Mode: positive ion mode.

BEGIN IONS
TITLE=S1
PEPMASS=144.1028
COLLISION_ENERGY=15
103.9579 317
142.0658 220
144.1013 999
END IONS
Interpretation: Tentative composition C7H14NO2+. A better scan would help confirm this. Elutes at 10.9 min.

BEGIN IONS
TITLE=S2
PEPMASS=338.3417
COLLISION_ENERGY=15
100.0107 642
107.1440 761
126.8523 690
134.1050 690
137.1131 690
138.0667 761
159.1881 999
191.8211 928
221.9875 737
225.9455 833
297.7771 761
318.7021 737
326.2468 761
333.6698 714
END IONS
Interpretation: Tentative composition C22H44NO+. A better scan would help confirm this. Some main peaks are unassigned, so the spectrum may be mixed. Elutes at 10.9 min.

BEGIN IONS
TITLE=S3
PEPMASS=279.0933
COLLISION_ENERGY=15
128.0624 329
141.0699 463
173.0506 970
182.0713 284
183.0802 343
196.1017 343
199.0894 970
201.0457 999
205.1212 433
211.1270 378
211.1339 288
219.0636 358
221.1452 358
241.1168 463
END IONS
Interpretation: [M+H]+ of C18H15OP; best candidate, uncertain: Triphenylphosphine oxide, O=P(c1ccccc1)(c1ccccc1)c1ccccc1. Some main peaks are unassigned, so the spectrum may be mixed. Elutes at 12.8 min.

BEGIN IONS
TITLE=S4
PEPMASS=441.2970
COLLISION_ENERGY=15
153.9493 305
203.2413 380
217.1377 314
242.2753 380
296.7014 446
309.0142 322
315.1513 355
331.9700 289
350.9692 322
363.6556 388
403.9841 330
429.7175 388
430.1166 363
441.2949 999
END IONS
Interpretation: The ion is C26H42NaO4+. This ion alone may not settle the call. Some main peaks are unassigned, so the spectrum may be mixed. Elutes at 11.1 min.

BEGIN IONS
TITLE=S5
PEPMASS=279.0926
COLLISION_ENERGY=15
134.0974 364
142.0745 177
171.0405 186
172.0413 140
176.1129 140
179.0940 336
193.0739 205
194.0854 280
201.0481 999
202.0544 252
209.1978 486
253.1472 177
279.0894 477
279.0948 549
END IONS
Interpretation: [M+H]+ of C18H15OP; best candidate, uncertain: Triphenylphosphine oxide, O=P(c1ccccc1)(c1ccccc1)c1ccccc1. Some main peaks are unassigned, so the spectrum may be mixed. The spectrum may be mixed. Elutes at 11.9 min.

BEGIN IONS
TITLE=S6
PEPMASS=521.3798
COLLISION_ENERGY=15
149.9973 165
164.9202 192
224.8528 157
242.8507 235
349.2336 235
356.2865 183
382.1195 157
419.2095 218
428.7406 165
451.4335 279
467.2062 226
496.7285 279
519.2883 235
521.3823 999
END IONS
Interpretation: Tentative composition C29H54NaO6+. A better scan would help confirm this. Some main peaks are unassigned, so the spectrum may be mixed. Elutes at 12.6 min.

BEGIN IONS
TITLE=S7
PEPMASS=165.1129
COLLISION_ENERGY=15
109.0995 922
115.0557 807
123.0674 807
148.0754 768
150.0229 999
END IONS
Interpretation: Tentative composition C8H13N4+. A better scan would help confirm this. Some main peaks are unassigned, so the spectrum may be mixed. The spectrum may be mixed. Elutes at 12.3 min.

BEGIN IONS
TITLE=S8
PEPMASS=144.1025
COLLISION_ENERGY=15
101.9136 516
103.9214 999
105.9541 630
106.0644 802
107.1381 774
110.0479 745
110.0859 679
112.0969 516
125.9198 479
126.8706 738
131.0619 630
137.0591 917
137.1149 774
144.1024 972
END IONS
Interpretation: Tentative composition C7H14NO2+. A better scan would help confirm this. Some main peaks are unassigned, so the spectrum may be mixed. Elutes at 11.6 min.

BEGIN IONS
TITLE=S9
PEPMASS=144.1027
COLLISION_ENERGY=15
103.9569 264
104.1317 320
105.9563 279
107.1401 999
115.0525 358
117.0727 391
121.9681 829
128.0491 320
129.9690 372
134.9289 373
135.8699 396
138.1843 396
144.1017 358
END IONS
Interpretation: Tentative composition C7H14NO2+. A better scan would help confirm this. Some main peaks are unassigned, so the spectrum may be mixed. The spectrum may be mixed. Elutes at 12.5 min.

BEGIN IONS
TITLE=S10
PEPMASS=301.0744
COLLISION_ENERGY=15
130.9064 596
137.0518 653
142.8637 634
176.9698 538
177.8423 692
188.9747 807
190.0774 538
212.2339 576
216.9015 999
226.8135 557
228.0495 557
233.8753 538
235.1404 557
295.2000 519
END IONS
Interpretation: The ion is C18H15NaOP+. This ion alone may not settle the call. Some main peaks are unassigned, so the spectrum may be mixed. The spectrum may be mixed. Elutes at 12.0 min.

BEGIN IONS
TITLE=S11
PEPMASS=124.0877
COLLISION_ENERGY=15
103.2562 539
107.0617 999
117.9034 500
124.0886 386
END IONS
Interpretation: The ion is C6H10N3+. A better scan would help confirm this. Elutes at 13.0 min.

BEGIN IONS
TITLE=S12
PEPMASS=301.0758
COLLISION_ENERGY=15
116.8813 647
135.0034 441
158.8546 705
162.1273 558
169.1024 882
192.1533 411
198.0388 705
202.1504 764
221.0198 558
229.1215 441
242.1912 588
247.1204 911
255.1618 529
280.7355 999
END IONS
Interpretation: Tentative composition C18H15NaOP+. This ion alone may not settle the call. Some main peaks are unassigned, so the spectrum may be mixed. The spectrum may be mixed. Elutes at 11.1 min.

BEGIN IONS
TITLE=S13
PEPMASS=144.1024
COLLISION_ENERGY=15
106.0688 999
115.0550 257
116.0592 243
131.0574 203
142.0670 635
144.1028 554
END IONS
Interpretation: Tentative composition C7H14NO2+. A better scan would help confirm this. Some main peaks are unassigned, so the spectrum may be mixed. Elutes at 12.1 min.

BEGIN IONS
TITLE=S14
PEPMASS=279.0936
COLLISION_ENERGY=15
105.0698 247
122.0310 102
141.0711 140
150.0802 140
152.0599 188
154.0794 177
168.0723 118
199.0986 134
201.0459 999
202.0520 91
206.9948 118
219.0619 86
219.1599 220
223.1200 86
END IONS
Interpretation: [M+H]+ of C18H15OP; a weak lead is Triphenylphosphine oxide, O=P(c1ccccc1)(c1ccccc1)c1ccccc1 or something close to it. Elutes at 11.0 min.

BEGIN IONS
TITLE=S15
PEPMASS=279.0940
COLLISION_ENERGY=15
106.0670 85
112.1099 67
117.0704 101
157.0173 111
158.0684 134
171.0363 125
171.1064 125
185.0726 76
196.1105 98
201.0478 999 C12H10OP+ loss of C6H6
202.0475 138
246.2170 125
263.1325 80
279.0925 90 precursor
END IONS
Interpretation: [M+H]+ of C18H15OP; best candidate, uncertain: Triphenylphosphine oxide, O=P(c1ccccc1)(c1ccccc1)c1ccccc1. Class: Benzene and substituted derivatives. Elutes at 11.6 min.
Candidates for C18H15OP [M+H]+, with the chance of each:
  Triphenylphosphine oxide, O=P(c1ccccc1)(c1ccccc1)c1ccccc1 (0.56)
  5-phenyl-8,9-dihydrobenzo[b]phosphindole 5-oxide, O=P1(c2ccccc2)C2=C(CCC=C2)c2ccccc21 (0.04)
  none of these (0.40)

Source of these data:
MS platform: Waters SYNAPT G2-S
